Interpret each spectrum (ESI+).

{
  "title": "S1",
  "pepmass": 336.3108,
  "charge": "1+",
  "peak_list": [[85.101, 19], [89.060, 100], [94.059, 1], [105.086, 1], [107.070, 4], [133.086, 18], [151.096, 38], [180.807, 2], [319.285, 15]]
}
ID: [M+NH4]+ of C18H38O4; probably Triethylene Glycol Monododecyl Ether, CCCCCCCCCCCCOCCOCCOCCO or a near isomer. Likely class: Organooxygen compounds. tR 6.6 min.
Candidates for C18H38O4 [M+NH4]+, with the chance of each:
- Triethylene Glycol Monododecyl Ether, CCCCCCCCCCCCOCCOCCOCCO: 72%
- 2-[2-[2-(10-methylundecoxy)ethoxy]ethoxy]ethanol, CC(C)CCCCCCCCCOCCOCCOCCO: 6%
- 2-[2-[2-(3-methylundecoxy)ethoxy]ethoxy]ethanol, CCCCCCCCC(C)CCOCCOCCOCCO: 5%
- 2-[2-[2-(9-methylundecoxy)ethoxy]ethoxy]ethanol, CCC(C)CCCCCCCCOCCOCCOCCO: 4%
- 2-[2-[2-(5-methylundecoxy)ethoxy]ethoxy]ethanol, CCCCCCC(C)CCCCOCCOCCOCCO: 3%
- none of these: 10%
Peaks:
- 319.285 = C18H39O4+ (loss of NH3)
- 151.096 = C6H15O4+
- 107.070 = C4H11O3+
- 85.101 = C6H13+

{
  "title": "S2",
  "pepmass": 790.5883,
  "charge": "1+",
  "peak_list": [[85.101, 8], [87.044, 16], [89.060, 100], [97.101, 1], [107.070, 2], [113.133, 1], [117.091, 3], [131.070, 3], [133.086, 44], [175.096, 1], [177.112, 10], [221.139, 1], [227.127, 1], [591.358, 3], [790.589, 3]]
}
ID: C39H84NO14+; most likely C39H80O14 as [M+NH4]+. No structure assigned. tR 6.7 min.
Candidates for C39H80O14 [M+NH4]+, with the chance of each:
- CCCCCCCCCCCCCOCCOCCOCCOCCOCCOCCOCCOCCOCCOCCOCCOCCOCCO: 45%
- CC(C)CCCCCCCCCCOCCOCCOCCOCCOCCOCCOCCOCCOCCOCCOCCOCCOCCO: 5%
- none of these: 50%
Peaks:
- 790.589 = C39H84NO14+ (precursor)
- 177.112 = C8H17O4+
- 89.060 = C4H9O2+
- 87.044 = C4H7O2+
- 85.101 = C6H13+

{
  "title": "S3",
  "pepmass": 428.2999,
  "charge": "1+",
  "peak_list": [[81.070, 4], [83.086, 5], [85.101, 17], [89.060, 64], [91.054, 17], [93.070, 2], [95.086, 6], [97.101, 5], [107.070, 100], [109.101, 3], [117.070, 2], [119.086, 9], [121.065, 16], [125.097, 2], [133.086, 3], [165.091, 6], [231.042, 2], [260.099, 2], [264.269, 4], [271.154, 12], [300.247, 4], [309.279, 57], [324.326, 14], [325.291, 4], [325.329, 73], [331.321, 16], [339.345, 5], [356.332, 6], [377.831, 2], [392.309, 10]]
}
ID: C23H42NO6+; most likely C23H38O6 as [M+NH4]+. No structure assigned. A better scan would help confirm this. tR 6.7 min.
Candidates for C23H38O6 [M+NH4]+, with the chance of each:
- CC(C)(C)CC(C)(C)c1ccc(OCCOCCOCCOCCOC=O)cc1 (in silico): 15%
- none of these: 85%
Peaks:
- 309.279 = C20H37O2+
- 271.154 = C14H23O5+
- 264.269 = C18H34N+
- 165.091 = C10H13O2+
- 121.065 = C8H9O+
- 119.086 = C9H11+
- 107.070 = C4H11O3+
- 97.101 = C7H13+
- 95.086 = C7H11+
- 91.054 = C7H7+
- 85.101 = C6H13+
- 83.086 = C6H11+

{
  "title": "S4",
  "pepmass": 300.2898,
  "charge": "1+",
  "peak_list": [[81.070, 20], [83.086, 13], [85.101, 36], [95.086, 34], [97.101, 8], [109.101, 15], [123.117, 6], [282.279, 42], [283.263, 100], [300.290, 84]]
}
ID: [M+H]+ of C18H37NO2; probably Palmitoylethanolamide, CCCCCCCCCCCCCCCC(=O)NCCO or a near isomer. tR 6.7 min.
Candidates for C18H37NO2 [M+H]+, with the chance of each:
- Palmitoylethanolamide, CCCCCCCCCCCCCCCC(=O)NCCO: 76%
- 2-aminoethyl hexadecanoate, CCCCCCCCCCCCCCCC(=O)OCCN: 4%
- none of these: 20%
Peaks:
- 300.290 = C18H38NO2+ (precursor)
- 283.263 = C18H35O2+ (loss of NH3)
- 282.279 = C18H36NO+ (loss of H2O)
- 123.117 = C9H15+
- 109.101 = C8H13+
- 97.101 = C7H13+
- 95.086 = C7H11+
- 85.101 = C6H13+
- 83.086 = C6H11+
- 81.070 = C6H9+

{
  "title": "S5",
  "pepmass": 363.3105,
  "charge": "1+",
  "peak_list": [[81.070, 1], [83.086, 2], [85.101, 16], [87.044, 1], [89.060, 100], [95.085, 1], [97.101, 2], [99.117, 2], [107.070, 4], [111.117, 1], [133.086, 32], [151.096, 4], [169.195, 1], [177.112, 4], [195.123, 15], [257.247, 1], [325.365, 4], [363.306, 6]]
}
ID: [M+H]+ of C20H42O5; a weak lead is 3,6,9,12-Tetraoxatetracosan-1-ol, CCCCCCCCCCCCOCCOCCOCCOCCO or something close to it. tR 6.7 min.
Candidates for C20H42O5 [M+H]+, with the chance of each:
- 3,6,9,12-Tetraoxatetracosan-1-ol, CCCCCCCCCCCCOCCOCCOCCOCCO: 30%
- 2-[2-[2-[2-(3-methylundecoxy)ethoxy]ethoxy]ethoxy]ethanol, CCCCCCCCC(C)CCOCCOCCOCCOCCO: 3%
- none of these: 67%
Peaks:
- 363.306 = C20H43O5+ (precursor)
- 195.123 = C8H19O5+
- 107.070 = C4H11O3+
- 85.101 = C6H13+

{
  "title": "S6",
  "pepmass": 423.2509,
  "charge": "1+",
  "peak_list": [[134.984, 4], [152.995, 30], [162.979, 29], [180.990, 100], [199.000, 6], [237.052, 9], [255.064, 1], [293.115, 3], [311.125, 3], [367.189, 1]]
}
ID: [M+H]+ of C20H39O7P; best candidate, uncertain: dibutyl 2-dibutoxyphosphorylbutanedioate, CCCCOC(=O)CC(C(=O)OCCCC)P(=O)(OCCCC)OCCCC. tR 6.7 min.
Candidates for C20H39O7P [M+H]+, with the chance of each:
- dibutyl 2-dibutoxyphosphorylbutanedioate, CCCCOC(=O)CC(C(=O)OCCCC)P(=O)(OCCCC)OCCCC: 63%
- none of these: 37%
Peaks:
- 237.052 = C8H14O6P+
- 199.000 = C4H8O7P+
- 180.990 = C4H6O6P+
- 162.979 = C4H4O5P+
- 152.995 = C3H6O5P+

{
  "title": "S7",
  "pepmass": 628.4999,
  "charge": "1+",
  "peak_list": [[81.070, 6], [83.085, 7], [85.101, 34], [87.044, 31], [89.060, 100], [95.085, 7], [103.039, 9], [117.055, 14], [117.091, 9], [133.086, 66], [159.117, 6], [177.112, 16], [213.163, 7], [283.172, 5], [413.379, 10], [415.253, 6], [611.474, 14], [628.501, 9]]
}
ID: C32H70NO10+; most likely C32H66O10 as [M+NH4]+. No structure assigned. A better scan would help confirm this. tR 6.8 min.
Candidates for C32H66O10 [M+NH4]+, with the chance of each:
- CCCCCCCCCCCCCCOCCOCCOCCOCCOCCOCCOCCOCCOCCO: 40%
- none of these: 60%
Peaks:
- 628.501 = C32H70NO10+ (precursor)
- 611.474 = C32H67O10+ (loss of NH3)
- 415.253 = C18H39O10+
- 213.163 = C16H21+
- 177.112 = C8H17O4+
- 159.117 = C12H15+
- 117.091 = C6H13O2+
- 117.055 = C5H9O3+
- 103.039 = C4H7O3+
- 95.085 = C7H11+
- 89.060 = C4H9O2+
- 87.044 = C4H7O2+
- 85.101 = C6H13+
- 83.085 = C6H11+
- 81.070 = C6H9+

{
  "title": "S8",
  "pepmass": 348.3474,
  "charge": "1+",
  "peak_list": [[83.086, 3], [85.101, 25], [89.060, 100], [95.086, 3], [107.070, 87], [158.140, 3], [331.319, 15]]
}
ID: C20H46NO3+; most likely C20H42O3 as [M+NH4]+. No structure assigned. tR 6.8 min.
Candidates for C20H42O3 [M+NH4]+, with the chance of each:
- 2-(2-hexadecoxyethoxy)ethanol, CCCCCCCCCCCCCCCCOCCOCCO: 45%
- none of these: 55%
Peaks:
- 331.319 = C20H43O3+ (loss of NH3)
- 107.070 = C4H11O3+
- 85.101 = C6H13+

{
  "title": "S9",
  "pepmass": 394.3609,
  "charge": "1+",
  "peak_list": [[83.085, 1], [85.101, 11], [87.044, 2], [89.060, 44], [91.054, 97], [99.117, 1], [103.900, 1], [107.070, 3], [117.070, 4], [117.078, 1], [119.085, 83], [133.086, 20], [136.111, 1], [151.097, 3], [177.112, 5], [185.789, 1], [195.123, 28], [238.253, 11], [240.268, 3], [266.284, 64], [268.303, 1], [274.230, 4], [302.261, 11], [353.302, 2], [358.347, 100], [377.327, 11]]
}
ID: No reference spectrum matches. No confident formula. Low-mass fragments fit 119.085 C9H11+, 91.054 C7H7+, 89.060 C4H9O2+, 85.101 C6H13+. Often a marker: 91.054 (benzyl or tropylium), 89.060 (polyethylene glycol unit); isomers are possible. tR 6.8 min.

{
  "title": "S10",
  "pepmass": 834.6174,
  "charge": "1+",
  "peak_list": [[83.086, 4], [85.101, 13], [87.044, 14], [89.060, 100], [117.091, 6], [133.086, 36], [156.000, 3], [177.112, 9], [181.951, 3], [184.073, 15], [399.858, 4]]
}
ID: [M+NH4]+ of C41H84O15; a weak lead is CCCCCCCCCCCCCOCCOCCOCCOCCOCCOCCOCCOCCOCCOCCOCCOCCOCCOCCO or something close to it. tR 6.8 min.
Candidates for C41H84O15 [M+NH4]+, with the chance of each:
- CCCCCCCCCCCCCOCCOCCOCCOCCOCCOCCOCCOCCOCCOCCOCCOCCOCCOCCO: 37%
- CC(C)CCCCCCCCCCOCCOCCOCCOCCOCCOCCOCCOCCOCCOCCOCCOCCOCCOCCO: 5%
- none of these: 58%
Peaks:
- 184.073 = C9H12O4+•
- 177.112 = C8H17O4+
- 117.091 = C6H13O2+
- 89.060 = C4H9O2+
- 87.044 = C4H7O2+
- 85.101 = C6H13+
- 83.086 = C6H11+

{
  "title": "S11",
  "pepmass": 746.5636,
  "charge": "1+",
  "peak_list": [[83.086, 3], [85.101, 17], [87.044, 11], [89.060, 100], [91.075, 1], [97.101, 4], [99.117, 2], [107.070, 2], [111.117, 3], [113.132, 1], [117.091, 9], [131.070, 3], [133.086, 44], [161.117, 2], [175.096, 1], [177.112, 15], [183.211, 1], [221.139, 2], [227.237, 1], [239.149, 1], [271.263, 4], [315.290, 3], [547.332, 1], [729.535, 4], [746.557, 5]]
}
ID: [M+NH4]+ of C37H76O13; a weak lead is CCCCCCCCCCCCCOCCOCCOCCOCCOCCOCCOCCOCCOCCOCCOCCOCCO or something close to it. tR 6.8 min.
Candidates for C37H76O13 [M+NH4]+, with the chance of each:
- CCCCCCCCCCCCCOCCOCCOCCOCCOCCOCCOCCOCCOCCOCCOCCOCCO: 37%
- CC(C)CCCCCCCCCCOCCOCCOCCOCCOCCOCCOCCOCCOCCOCCOCCOCCO: 4%
- none of these: 59%
Peaks:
- 746.557 = C37H80NO13+ (precursor)
- 729.535 = C37H77O13+ (loss of NH3)
- 271.263 = C17H35O2+
- 177.112 = C8H17O4+
- 117.091 = C6H13O2+
- 97.101 = C7H13+
- 89.060 = C4H9O2+
- 87.044 = C4H7O2+
- 85.101 = C6H13+

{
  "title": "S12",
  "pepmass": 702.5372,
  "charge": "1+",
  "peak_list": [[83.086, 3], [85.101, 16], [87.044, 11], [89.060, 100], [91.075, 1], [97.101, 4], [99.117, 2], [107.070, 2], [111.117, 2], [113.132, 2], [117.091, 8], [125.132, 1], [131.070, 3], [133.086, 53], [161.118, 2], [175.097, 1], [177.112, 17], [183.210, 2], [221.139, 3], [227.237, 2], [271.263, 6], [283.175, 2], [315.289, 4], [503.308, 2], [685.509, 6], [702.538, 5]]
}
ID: C35H76NO12+; most likely C35H72O12 as [M+NH4]+. No structure assigned. Likely class: Organooxygen compounds. tR 6.8 min.
Candidates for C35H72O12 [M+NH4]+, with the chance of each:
- CCCCCCCCCCCCCOCCOCCOCCOCCOCCOCCOCCOCCOCCOCCOCCO: 47%
- CC(C)CCCCCCCCCCOCCOCCOCCOCCOCCOCCOCCOCCOCCOCCOCCO: 4%
- none of these: 49%
Peaks:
- 702.538 = C35H76NO12+ (precursor)
- 685.509 = C35H73O12+ (loss of NH3)
- 315.289 = C19H39O3+
- 271.263 = C17H35O2+
- 177.112 = C8H17O4+
- 117.091 = C6H13O2+
- 89.060 = C4H9O2+
- 87.044 = C4H7O2+
- 85.101 = C6H13+

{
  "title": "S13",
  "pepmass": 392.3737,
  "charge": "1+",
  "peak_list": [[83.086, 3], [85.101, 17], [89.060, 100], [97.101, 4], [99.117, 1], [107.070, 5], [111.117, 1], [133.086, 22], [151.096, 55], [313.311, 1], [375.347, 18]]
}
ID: [M+NH4]+ of C22H46O4; probably 2-[2-(2-hexadecoxyethoxy)ethoxy]ethanol, CCCCCCCCCCCCCCCCOCCOCCOCCO or a near isomer. Likely class: Organooxygen compounds. tR 6.8 min.
Candidates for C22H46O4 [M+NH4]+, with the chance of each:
- 2-[2-(2-hexadecoxyethoxy)ethoxy]ethanol, CCCCCCCCCCCCCCCCOCCOCCOCCO: 71%
- none of these: 29%
Peaks:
- 375.347 = C22H47O4+ (loss of NH3)
- 151.096 = C6H15O4+
- 107.070 = C4H11O3+
- 85.101 = C6H13+

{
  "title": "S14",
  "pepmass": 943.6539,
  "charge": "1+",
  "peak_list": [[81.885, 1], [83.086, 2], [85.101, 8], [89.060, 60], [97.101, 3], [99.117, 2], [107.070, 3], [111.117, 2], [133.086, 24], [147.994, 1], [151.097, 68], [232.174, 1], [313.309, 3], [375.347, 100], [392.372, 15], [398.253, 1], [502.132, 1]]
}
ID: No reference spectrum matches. No confident formula. Low-mass fragments fit 151.097 C6H15O4+, 89.060 C4H9O2+, 85.101 C6H13+. Often a marker: 89.060 (polyethylene glycol unit); isomers are possible. tR 6.9 min.

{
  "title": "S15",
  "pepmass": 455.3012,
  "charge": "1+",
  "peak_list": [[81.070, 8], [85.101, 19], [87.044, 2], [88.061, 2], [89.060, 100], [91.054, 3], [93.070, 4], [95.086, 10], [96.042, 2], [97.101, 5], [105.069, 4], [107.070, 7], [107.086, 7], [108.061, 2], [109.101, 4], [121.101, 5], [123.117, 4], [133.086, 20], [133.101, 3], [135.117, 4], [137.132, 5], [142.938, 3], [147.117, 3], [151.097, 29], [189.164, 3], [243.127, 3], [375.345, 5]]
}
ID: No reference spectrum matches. Candidate ion formulas, none certain: C25H43O7+, score 0.62. Assuming C25H43O7+: assigned ions: 151.097 C6H15O4+, 137.132 C10H17+, 123.117 C9H15+, 121.101 C9H13+, 107.086 C8H11+, 107.070 C4H11O3+, 105.069 C8H9+, 97.101 C7H13+, 95.086 C7H11+, 85.101 C6H13+, 81.070 C6H9+. tR 6.9 min.

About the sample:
Study organism: Homo sapiens
Instrument: Q Exactive
Material: surface swab
Extract: ethanol
Setting: house
Data set: Homechem LCMS data
Keywords: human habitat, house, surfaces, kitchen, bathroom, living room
